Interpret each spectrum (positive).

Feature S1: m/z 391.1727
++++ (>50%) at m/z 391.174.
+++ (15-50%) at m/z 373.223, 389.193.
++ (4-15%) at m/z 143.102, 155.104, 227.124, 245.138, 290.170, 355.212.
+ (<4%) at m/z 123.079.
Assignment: Unknown. Eluted at 196 s.

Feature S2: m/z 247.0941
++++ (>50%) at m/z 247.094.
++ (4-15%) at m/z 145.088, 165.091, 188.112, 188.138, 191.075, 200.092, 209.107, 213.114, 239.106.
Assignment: Tentative composition C12H16NaO4+. A better scan would help confirm this. Eluted at 193 s.

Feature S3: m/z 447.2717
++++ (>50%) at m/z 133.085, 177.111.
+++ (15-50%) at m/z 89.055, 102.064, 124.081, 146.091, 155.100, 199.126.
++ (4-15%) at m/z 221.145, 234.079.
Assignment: Low-mass fragments fit 102.064 C3H8N3O+. Eluted at 184 s.

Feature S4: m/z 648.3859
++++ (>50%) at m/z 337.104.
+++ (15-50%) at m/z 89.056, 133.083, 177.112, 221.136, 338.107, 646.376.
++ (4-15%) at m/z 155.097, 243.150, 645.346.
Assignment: Unassigned. Eluted at 183 s.

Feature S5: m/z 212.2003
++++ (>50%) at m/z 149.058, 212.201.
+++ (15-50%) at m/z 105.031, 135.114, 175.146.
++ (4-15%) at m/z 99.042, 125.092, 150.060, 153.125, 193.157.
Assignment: Tentative composition C13H26NO+. May be an in-source fragment. Some main peaks are unassigned, so the spectrum may be mixed. Eluted at 198 s.

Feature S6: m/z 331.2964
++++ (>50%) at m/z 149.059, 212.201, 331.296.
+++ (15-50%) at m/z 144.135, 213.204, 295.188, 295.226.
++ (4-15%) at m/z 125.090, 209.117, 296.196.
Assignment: Ion formula C18H39N2O3+; adduct and structure open. A better scan would help confirm this. Eluted at 196 s.

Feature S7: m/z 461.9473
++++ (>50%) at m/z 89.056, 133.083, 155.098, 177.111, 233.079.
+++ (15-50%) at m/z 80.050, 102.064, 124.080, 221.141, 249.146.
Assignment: Low-mass fragments fit 102.064 C3H8N3O+, 80.050 C5H6N+. Eluted at 185 s.

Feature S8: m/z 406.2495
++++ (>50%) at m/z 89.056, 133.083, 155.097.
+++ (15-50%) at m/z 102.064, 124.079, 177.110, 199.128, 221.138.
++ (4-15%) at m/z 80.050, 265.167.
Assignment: Low-mass fragments fit 102.064 C3H8N3O+, 80.050 C5H6N+. Eluted at 170 s.

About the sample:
Source: Homo sapiens
MS platform: maXis
Material: skin
Clinical group: healthy
Project: DrugMetabolism
Keywords: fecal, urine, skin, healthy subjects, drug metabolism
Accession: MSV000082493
